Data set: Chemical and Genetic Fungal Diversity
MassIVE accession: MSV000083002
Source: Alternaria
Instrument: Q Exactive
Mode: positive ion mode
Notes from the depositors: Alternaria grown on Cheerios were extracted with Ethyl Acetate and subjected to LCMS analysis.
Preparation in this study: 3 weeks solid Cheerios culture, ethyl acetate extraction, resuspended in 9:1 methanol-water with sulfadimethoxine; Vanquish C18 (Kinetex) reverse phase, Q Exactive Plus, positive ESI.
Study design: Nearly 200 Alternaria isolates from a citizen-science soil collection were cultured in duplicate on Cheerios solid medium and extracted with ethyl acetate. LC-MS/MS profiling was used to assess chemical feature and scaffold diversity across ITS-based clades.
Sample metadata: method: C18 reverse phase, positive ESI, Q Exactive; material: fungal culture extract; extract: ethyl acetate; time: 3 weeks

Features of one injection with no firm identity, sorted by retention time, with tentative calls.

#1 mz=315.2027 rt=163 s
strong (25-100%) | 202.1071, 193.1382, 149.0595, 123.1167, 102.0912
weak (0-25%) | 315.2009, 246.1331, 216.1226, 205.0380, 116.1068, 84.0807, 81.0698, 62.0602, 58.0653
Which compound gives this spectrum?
By mass alone: 123.1167 C9H15+, 116.1068 C6H14NO+, 102.0912 C5H12NO+, 84.0807 C5H10N+, 81.0698 C6H9+, 62.0602 C2H8NO+, 58.0653 C3H8N+. No formula scored well. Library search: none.

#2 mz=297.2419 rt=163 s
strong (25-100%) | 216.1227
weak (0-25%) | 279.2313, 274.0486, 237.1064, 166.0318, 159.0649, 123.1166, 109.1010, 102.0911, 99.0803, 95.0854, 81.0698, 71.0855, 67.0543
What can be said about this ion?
Composition C18H33O3+; not identified further. Some main peaks are unassigned, so the spectrum may be mixed.

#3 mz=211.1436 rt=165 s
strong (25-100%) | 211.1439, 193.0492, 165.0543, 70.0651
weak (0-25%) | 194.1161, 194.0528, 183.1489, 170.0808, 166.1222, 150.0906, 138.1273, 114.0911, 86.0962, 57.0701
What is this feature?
Composition C11H19N2O2+; not identified further.

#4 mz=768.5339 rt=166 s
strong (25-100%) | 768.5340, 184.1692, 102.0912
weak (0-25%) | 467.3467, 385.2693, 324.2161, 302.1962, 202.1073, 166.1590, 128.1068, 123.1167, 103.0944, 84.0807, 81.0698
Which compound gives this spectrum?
By mass alone: 166.1590 C11H20N+, 128.1068 C7H14NO+, 123.1167 C9H15+, 102.0912 C5H12NO+, 84.0807 C5H10N+. No formula scored well. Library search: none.

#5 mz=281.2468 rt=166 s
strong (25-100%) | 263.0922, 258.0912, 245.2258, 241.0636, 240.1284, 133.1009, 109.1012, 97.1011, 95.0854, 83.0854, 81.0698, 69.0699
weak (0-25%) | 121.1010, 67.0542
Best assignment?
Precursor loses 2 H2O to 245.2258. By mass alone: 121.1010 C9H13+, 109.1012 C8H13+, 97.1011 C7H13+, 95.0854 C7H11+, 83.0854 C6H11+, 81.0698 C6H9+, 69.0699 C5H9+, 67.0542 C5H7+. No formula scored well. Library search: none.

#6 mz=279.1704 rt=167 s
strong (25-100%) | 86.0963 [C5H12N+]
weak (0-25%) | 279.1697 [C15H23N2O3+ (precursor)], 262.0892, 239.1250, 239.0292, 166.0859 [C9H12NO2+], 149.0232 [C8H5O3+], 123.1167 [C9H15+], 120.0806 [C8H10N+], 109.1011 [C8H13+], 95.0854 [C7H11+], 81.0698 [C6H9+], 69.0699 [C5H9+], 67.0542 [C5H7+]
Identity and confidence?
Ion C15H23N2O3+, likely [M+H]+ of C15H22N2O3; structure open.
Ranked candidates for C15H22N2O3 [M+H]+: tolycaine, CCN(CC)CC(=O)Nc1c(C)cccc1C(=O)OC 14%; H-Leu-Phe-OH, CC(C)CC(N)C(=O)NC(Cc1ccccc1)C(=O)O 10%; H-Ile-Phe, CCC(C)C(N)C(=O)NC(Cc1ccccc1)C(=O)O 3%; not listed 73%

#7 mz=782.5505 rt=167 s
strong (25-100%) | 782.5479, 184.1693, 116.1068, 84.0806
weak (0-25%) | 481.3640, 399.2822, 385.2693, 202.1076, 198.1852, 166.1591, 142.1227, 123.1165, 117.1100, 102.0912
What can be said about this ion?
By mass alone: 166.1591 C11H20N+, 142.1227 C8H16NO+, 123.1165 C9H15+, 116.1068 C6H14NO+, 102.0912 C5H12NO+, 84.0806 C5H10N+. No formula scored well. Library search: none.

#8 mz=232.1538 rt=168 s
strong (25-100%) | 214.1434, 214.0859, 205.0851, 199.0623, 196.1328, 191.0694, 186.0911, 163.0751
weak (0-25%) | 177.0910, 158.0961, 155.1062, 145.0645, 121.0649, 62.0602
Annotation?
Tentative composition C11H22NO4+.

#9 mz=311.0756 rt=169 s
strong (25-100%) | 249.1067, 139.0388 [C7H7O3+], 127.0388 [C6H7O3+], 111.0439 [C6H7O2+], 81.0334 [C5H5O+]
weak (0-25%) | 311.0750 [C14H15O8+ (precursor)], 293.2105, 157.0493 [C7H9O4+], 155.0336 [C7H7O4+], 109.0283 [C6H5O2+], 102.0912, 87.0076 [C3H3O3+], 85.0283 [C4H5O2+], 83.0490 [C5H7O+]
Annotation?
Ion C14H15O8+, likely [M+H]+ of C14H14O8; structure open.

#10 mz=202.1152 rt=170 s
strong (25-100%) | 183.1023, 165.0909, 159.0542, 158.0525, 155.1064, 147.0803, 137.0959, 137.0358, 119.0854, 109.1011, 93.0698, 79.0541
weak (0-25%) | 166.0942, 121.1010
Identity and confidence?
Ion C10H17O4+, likely [M+H]+ of C10H16O4; structure open. What was isolated is the M+1 isotope of that ion.

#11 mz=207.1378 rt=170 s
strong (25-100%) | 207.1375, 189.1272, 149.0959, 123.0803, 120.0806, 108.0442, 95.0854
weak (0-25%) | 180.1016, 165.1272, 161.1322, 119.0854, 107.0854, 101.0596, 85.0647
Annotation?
Precursor loses H2O to 189.1272, C2H2O to 165.1272, CH2O2 to 161.1322. By mass alone: 165.1272 C11H17O+, 161.1322 C12H17+, 149.0959 C10H13O+, 123.0803 C8H11O+, 119.0854 C9H11+, 107.0854 C8H11+, 101.0596 C5H9O2+, 95.0854 C7H11+, 85.0647 C5H9O+. No formula scored well. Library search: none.

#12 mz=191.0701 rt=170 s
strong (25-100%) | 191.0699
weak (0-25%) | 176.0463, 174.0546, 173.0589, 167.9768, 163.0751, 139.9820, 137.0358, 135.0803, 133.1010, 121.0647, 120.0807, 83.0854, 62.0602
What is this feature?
Precursor loses CO to 163.0751. By mass alone: 135.0803 C9H11O+, 121.0647 C8H9O+, 62.0602 C2H8NO+. No formula scored well. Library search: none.

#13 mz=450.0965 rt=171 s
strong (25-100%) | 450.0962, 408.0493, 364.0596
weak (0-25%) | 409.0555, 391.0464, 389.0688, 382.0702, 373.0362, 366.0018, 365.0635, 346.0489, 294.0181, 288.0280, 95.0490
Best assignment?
Precursor loses C3H6 to 408.0493. By mass alone: 95.0490 C6H7O+. No formula scored well. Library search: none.

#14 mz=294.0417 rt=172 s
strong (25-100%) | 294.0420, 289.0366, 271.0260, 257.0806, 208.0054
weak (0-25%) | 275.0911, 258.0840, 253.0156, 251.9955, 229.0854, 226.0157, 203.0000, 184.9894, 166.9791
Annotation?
Precursor loses C3H6 to 251.9955. No formula scored well. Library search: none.

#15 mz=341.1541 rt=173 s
strong (25-100%) | 279.1171 [C9H16N6NaO3+ loss of C2H6O2], 249.1067 [C8H14N6NaO2+ loss of C3H8O3], 217.0805 [C6H11N5O4+•]
weak (0-25%) | 341.1530 [C11H22N6NaO5+ (precursor)], 293.1327 [C10H18N6NaO3+ loss of CH4O2], 280.1199, 250.1096, 218.0838, 199.0962, 187.0701, 157.0493
What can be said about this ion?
Ion C11H22N6NaO5+, likely [M+Na]+ of C11H22N6O5; structure open.
Ranked candidates for C11H22N6O5 [M+Na]+: COCNc1nc(N(CO)COC)nc(N(CO)COC)n1 20%; COCN(CO)c1nc(NCO)nc(N(COC)COC)n1 17%; not listed 63%

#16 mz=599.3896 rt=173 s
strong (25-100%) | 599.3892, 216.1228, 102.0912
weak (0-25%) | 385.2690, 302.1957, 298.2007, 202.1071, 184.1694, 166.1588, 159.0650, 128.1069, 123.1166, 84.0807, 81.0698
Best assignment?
Ranked ion formulas (unconfirmed): C31H55N2O9+ (95% of fragment height). If C31H55N2O9+: main product ions: 385.2690 C20H37N2O5+, 302.1957 C15H28NO5+, 298.2007 C16H28NO4+, 216.1228 C10H18NO4+, 202.1071 C9H16NO4+, 184.1694 C11H22NO+, 166.1588 C11H20N+, 159.0650 C7H11O4+, 128.1069 C7H14NO+, 123.1166 C9H15+, 102.0912 C5H12NO+, 84.0807 C5H10N+, 81.0698 C6H9+. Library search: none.

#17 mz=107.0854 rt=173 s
strong (25-100%) | 79.0542 [C6H7+ loss of C2H4]
weak (0-25%) | 107.0854 [C8H11+ (precursor)], 105.0698, 105.0447, 96.0523, 95.0490, 91.0541 [C7H7+ loss of CH4], 81.0333, 80.0574, 80.0495, 77.0384, 67.0543, 65.0386 [C5H5+ loss of C3H6], 53.0389 [C4H5+ loss of C4H6]
Which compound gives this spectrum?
Tentative composition C8H11+.

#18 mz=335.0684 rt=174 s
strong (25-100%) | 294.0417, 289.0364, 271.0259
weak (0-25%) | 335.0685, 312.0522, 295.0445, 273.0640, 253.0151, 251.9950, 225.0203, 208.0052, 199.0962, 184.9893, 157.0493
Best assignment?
Probably not a sample metabolite as such: iron adduct ion, FeC14H19N2O4+.

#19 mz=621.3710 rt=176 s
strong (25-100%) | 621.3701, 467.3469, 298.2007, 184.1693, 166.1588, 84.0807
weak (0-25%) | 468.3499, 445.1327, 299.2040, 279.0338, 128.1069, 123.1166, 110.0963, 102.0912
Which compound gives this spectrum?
By mass alone: 166.1588 C11H20N+, 128.1069 C7H14NO+, 123.1166 C9H15+, 110.0963 C7H12N+, 102.0912 C5H12NO+, 84.0807 C5H10N+. No formula scored well. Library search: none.

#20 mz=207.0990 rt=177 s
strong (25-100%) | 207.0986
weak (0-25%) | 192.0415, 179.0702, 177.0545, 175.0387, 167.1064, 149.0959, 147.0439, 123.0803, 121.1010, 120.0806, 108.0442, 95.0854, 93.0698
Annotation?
By mass alone: 123.0803 C8H11O+, 121.1010 C9H13+, 95.0854 C7H11+, 93.0698 C7H9+. No formula scored well. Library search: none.

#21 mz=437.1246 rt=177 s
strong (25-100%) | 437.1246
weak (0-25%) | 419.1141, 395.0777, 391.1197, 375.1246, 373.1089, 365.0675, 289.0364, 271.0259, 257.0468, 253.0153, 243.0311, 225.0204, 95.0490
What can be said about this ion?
Precursor loses H2O to 419.1141, C3H6 to 395.0777, CH2O2 to 391.1197, CH2O2 + H2O to 373.1089. By mass alone: 95.0490 C6H7O+. Ranked ion formulas (unconfirmed): C25H17N4O4+ (100% of fragment height). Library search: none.

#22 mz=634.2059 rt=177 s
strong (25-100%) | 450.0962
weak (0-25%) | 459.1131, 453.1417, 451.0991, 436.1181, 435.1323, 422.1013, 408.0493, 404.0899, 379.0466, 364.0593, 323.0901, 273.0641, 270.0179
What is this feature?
Ranked ion formulas (unconfirmed): C29H36N3O11S+ (100% of fragment height). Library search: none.

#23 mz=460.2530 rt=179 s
strong (25-100%) | 460.2532 [C22H38NO9+ (precursor)], 246.1332 [C11H20NO5+], 216.1227 [C10H18NO4+], 123.1166 [C9H15+]
weak (0-25%) | 189.0755 [C8H13O5+], 159.0649 [C7H11O4+], 145.0493 [C6H9O4+], 115.0388 [C5H7O3+], 102.0912 [C5H12NO+], 101.0232 [C4H5O3+], 99.0439 [C5H7O2+], 89.0596 [C4H9O2+], 84.0807 [C5H10N+], 81.0698 [C6H9+]
Annotation?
Ion C22H38NO9+, likely [M+H]+ of C22H37NO9; structure open.
Ranked candidates for C22H37NO9 [M+H]+: COC(=O)CCC(=O)OC1CC(C)(C)N(CCOC(=O)CCC(=O)OCCO)C(C)(C)C1 (in silico) 20%; not listed 80%

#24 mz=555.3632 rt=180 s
strong (25-100%) | 555.3627 [C29H51N2O8+ (precursor)], 423.3208 [C24H43N2O4+], 298.2007 [C16H28NO4+], 216.1228 [C10H18NO4+], 166.1588 [C11H20N+], 140.1432 [C9H18N+], 123.1166 [C9H15+], 84.0807 [C5H10N+], 58.0653 [C3H8N+]
weak (0-25%) | 341.2432 [C18H33N2O4+], 299.2038, 202.1072 [C9H16NO4+], 159.0649 [C7H11O4+], 81.0697 [C6H9+]
Identity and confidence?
Ion C29H51N2O8+, likely [M+H]+ of C29H50N2O8; structure open.

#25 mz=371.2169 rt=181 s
strong (25-100%) | 282.1696 [C15H24NO4+ loss of C3H7NO2], 261.1067, 247.0910, 238.1434 [C13H20NO3+], 185.0544, 165.1272 [C11H17O+], 142.0860 [C7H12NO2+], 141.0907 [C8H13O2+], 141.0656 [C6H9N2O2+], 140.0704 [C7H10NO2+], 123.0803 [C8H11O+], 113.0959 [C7H13O+], 97.1011 [C7H13+], 69.0699 [C5H9+]
Best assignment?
Tentative composition C18H31N2O6+. Another ion of the same compound would help confirm this.

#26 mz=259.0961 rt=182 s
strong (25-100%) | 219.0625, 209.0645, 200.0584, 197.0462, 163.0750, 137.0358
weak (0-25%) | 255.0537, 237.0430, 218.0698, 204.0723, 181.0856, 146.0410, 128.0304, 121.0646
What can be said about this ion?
Composition C15H15O4+; not identified further. A better scan would help confirm this. Some main peaks are unassigned, so the spectrum may be mixed.

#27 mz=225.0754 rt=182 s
strong (25-100%) | 207.0648 [C11H11O4+ loss of H2O], 163.0723
weak (0-25%) | 225.0756 [C11H13O5+ (precursor)], 208.0682, 192.0414, 183.1008, 183.0649 [C9H11O4+ loss of C2H2O], 179.0701, 175.0387 [C10H7O3+ loss of CH6O2], 166.0858, 165.0894, 147.0437, 123.0438, 95.0125
Annotation?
Tentatively Sinapic acid, COc1cc(C=CC(=O)O)cc(OC)c1O or a related isomer (C11H12O5, [M+H]+).
Ranked candidates for C11H12O5 [M+H]+: Sinapic acid, COc1cc(C=CC(=O)O)cc(OC)c1O 13%; 3-(4-hydroxy-2,5-dimethoxyphenyl)prop-2-enoic acid, COc1cc(C=CC(=O)O)c(OC)cc1O 8%; 3-(3-hydroxy-4,5-dimethoxyphenyl)prop-2-enoic acid, COc1cc(C=CC(=O)O)cc(O)c1OC 6%; Erinaceolactone F, COc1cc2c(c(O)c1CCO)COC2=O 3%; not listed 70%

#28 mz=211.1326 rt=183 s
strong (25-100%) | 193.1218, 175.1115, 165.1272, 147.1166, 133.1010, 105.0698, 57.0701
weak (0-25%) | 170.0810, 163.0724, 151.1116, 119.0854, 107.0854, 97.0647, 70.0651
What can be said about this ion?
Precursor loses H2O to 193.1218, 2 H2O to 175.1115, CH2O2 to 165.1272, CH2O2 + H2O to 147.1166. By mass alone: 165.1272 C11H17O+, 151.1116 C10H15O+, 147.1166 C11H15+, 133.1010 C10H13+, 119.0854 C9H11+, 107.0854 C8H11+, 105.0698 C8H9+, 97.0647 C6H9O+, 57.0701 C4H9+. No formula scored well. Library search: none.

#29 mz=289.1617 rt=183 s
strong (25-100%) | 195.0987 [C7H11N6O+ loss of C3H10O3], 165.0881, 151.0725
weak (0-25%) | 275.1455, 257.1351 [C9H17N6O3+ loss of CH4O], 227.1247 [C8H15N6O2+ loss of C2H6O2], 196.1018, 166.0925, 163.0724, 152.0771, 123.1167, 113.0594, 102.0915, 81.0698
Identity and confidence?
Tentatively COCN(CO)c1nc(N)nc(N(COC)COC)n1 (C10H20N6O4, [M+H]+).
Ranked candidates for C10H20N6O4 [M+H]+: COCN(CO)c1nc(N)nc(N(COC)COC)n1 50%; COCNc1nc(NCOC)nc(N(CO)COC)n1 13%; not listed 37%
